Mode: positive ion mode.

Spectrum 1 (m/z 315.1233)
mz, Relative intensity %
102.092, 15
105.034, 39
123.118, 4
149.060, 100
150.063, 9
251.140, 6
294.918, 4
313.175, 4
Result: Likely Diethylene glycol dibenzoate, O=C(OCCOCCOC(=O)c1ccccc1)c1ccccc1 (C18H18O5, [M+H]+). This scan alone may not settle the call. Retention time: 129 s.
Annotated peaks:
105.034 C7H5O+ benzoyl
149.060 C9H9O2+
Possible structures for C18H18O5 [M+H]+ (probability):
Diethylene glycol dibenzoate, O=C(OCCOCCOC(=O)c1ccccc1)c1ccccc1, p=86%
something else, p=14%

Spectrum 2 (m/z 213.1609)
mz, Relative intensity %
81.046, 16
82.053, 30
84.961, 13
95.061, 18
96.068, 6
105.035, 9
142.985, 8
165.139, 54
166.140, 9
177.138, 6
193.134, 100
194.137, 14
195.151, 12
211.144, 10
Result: Ion C11H21N2O2+, likely [M+H]+ of C11H20N2O2; structure open. Retention time: 129 s.

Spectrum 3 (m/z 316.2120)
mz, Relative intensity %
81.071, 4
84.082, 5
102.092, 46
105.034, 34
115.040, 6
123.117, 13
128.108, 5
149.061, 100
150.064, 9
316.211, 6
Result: A weak lead: CAR 9:1;O, C16H29NO5, [M+H]+. This scan alone may not settle the call. Retention time: 135 s.
Annotated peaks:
81.071 C6H9+
84.082 C5H10N+
102.092 C5H12NO+
105.034 C7H5O+
115.040 C5H7O3+
123.117 C9H15+
128.108 C7H14NO+
149.061 C9H9O2+
316.211 C16H30NO5+ (precursor)

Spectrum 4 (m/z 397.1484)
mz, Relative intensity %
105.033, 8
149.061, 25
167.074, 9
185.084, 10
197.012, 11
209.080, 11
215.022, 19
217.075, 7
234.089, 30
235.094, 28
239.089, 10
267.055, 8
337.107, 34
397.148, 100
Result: Ion C17H26NaO9+, likely [M+Na]+ of C17H26O9; structure open. Retention time: 140 s.
Annotated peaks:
105.033 C7H5O+
149.061 C9H9O2+
235.094 C11H16NaO4+
239.089 C10H16NaO5+
397.148 C17H26NaO9+ (precursor)
Possible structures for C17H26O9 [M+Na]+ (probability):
Dihydrosyringin, COc1cc(CCCO)cc(OC)c1OC1OC(CO)C(O)C(O)C1O, p=18%
something else, p=82%

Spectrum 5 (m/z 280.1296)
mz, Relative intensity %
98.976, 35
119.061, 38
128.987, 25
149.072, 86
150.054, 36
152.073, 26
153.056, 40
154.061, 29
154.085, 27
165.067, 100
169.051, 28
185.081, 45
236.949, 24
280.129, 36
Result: Best ion formula, uncertain: C13H18N3O4+. This ion alone may not settle the call. Retention time: 141 s.
Annotated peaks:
119.061 C7H7N2+
149.072 C8H9N2O+
150.054 C8H8NO2+
153.056 C8H9O3+
154.061 C6H8N3O2+
154.085 C8H12NO2+
165.067 C8H9N2O2+
169.051 C8H9O4+
185.081 C9H13O4+ loss of C4H5N3
280.129 C13H18N3O4+ (precursor)

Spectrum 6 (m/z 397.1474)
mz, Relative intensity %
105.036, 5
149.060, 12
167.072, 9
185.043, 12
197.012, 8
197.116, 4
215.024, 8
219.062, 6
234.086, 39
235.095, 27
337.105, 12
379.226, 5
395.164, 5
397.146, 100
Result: Ion C17H26NaO9+, likely [M+Na]+ of C17H26O9; structure open. Retention time: 145 s.
Annotated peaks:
149.060 C9H9O2+
167.072 C9H11O3+
219.062 C10H12NaO4+
235.095 C11H16NaO4+
397.146 C17H26NaO9+ (precursor)

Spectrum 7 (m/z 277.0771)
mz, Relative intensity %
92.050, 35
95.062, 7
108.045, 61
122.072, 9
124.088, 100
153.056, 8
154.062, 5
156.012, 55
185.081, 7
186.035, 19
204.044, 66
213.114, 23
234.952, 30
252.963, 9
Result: Best ion formula, uncertain: C12H13N4O2S+. Retention time: 148 s.
Annotated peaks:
92.050 C6H6N+
95.062 C5H7N2+
108.045 C6H6NO+
122.072 C6H8N3+
124.088 C6H10N3+
154.062 C6H8N3O2+
156.012 C6H6NO2S+
185.081 C10H9N4+ loss of C2H4O2S
186.035 C6H8N3O2S+ loss of C6H5N
213.114 C12H13N4+ loss of O2S

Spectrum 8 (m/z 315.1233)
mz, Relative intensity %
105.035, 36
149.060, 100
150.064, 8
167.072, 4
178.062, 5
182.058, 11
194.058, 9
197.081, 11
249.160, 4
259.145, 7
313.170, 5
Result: Likely Diethylene glycol dibenzoate, O=C(OCCOCCOC(=O)c1ccccc1)c1ccccc1 (C18H18O5, [M+H]+). Class: Benzene and substituted derivatives. Retention time: 149 s.
Annotated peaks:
105.035 C7H5O+ benzoyl
149.060 C9H9O2+
167.072 C9H11O3+
197.081 C10H13O4+
Possible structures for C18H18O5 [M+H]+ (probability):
Diethylene glycol dibenzoate, O=C(OCCOCCOC(=O)c1ccccc1)c1ccccc1, p=83%
something else, p=17%

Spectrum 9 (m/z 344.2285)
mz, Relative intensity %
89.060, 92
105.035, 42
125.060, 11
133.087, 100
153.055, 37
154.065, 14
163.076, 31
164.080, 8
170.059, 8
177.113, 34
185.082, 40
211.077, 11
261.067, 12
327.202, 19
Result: Likely heptaethylene glycol, OCCOCCOCCOCCOCCOCCOCCO (C14H30O8, [M+NH4]+). Retention time: 152 s.
Annotated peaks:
89.060 C4H9O2+
105.035 C7H5O+
125.060 C7H9O2+
133.087 C6H13O3+
153.055 C8H9O3+
163.076 C10H11O2+
177.113 C8H17O4+
185.082 C9H13O4+
327.202 C14H31O8+ loss of NH3
Possible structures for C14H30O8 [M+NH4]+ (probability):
heptaethylene glycol, OCCOCCOCCOCCOCCOCCOCCO, p=87%
something else, p=13%

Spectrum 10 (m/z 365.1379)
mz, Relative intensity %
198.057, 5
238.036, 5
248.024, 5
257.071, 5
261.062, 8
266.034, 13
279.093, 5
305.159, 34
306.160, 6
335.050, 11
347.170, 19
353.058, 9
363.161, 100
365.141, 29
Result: Best ion formula, uncertain: C20H22NaO5+. This ion alone may not settle the call. Much of the strong signal is not assigned to this ion. Retention time: 154 s.

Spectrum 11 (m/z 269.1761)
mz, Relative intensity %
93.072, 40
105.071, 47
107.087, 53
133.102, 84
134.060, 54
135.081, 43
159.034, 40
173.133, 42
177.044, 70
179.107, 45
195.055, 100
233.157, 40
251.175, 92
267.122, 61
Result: Small ions: 107.087 C8H11+. No confident formula. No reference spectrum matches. Retention time: 158 s.

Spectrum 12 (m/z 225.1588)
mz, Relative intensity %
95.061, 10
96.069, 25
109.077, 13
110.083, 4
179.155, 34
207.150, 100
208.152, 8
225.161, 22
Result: [M+H]+ of C12H20N2O2; best candidate, uncertain: 8-(1-methylimidazol-2-yl)octanoic acid, Cn1ccnc1CCCCCCCC(=O)O. Class: Fatty Acyls. Retention time: 163 s.
Annotated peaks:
95.061 C5H7N2+
109.077 C6H9N2+
179.155 C11H19N2+ loss of CH2O2
207.150 C12H19N2O+ loss of H2O
225.161 C12H21N2O2+ (precursor)
Possible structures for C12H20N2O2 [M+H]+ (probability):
8-(1-methylimidazol-2-yl)octanoic acid, Cn1ccnc1CCCCCCCC(=O)O, p=50%
something else, p=50%

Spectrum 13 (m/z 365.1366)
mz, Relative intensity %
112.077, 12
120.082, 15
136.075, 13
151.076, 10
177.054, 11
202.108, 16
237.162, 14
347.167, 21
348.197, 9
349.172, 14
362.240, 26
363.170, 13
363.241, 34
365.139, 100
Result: No confident formula. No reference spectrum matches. Retention time: 164 s.

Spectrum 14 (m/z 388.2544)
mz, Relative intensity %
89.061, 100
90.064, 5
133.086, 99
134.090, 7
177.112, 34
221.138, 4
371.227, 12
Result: Likely Octaethylene glycol, OCCOCCOCCOCCOCCOCCOCCOCCO (C16H34O9, [M+NH4]+). Class: Organooxygen compounds. Retention time: 168 s.
Annotated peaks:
89.061 C4H9O2+
133.086 C6H13O3+
177.112 C8H17O4+
371.227 C16H35O9+ loss of NH3
Possible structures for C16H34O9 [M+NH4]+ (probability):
Octaethylene glycol, OCCOCCOCCOCCOCCOCCOCCOCCO, p=87%
something else, p=13%

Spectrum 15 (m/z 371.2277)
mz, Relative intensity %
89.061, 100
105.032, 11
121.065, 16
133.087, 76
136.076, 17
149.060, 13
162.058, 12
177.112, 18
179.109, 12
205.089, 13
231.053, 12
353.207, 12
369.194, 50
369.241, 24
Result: Best ion formula, uncertain: C16H35O9+. Retention time: 168 s.
Annotated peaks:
89.061 C4H9O2+
105.032 C7H5O+
121.065 C8H9O+
133.087 C6H13O3+
149.060 C9H9O2+
177.112 C8H17O4+

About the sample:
Organism: Homo sapiens
Mass spectrometer: impact
Study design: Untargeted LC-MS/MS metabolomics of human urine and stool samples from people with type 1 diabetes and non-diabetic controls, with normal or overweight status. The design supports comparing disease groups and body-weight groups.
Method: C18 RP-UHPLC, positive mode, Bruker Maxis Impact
Material: Stool
Data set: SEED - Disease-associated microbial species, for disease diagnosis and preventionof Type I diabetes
Keywords: SEED Grants, GNPS, Metabolomics, Type 1 Diabetes
Accession: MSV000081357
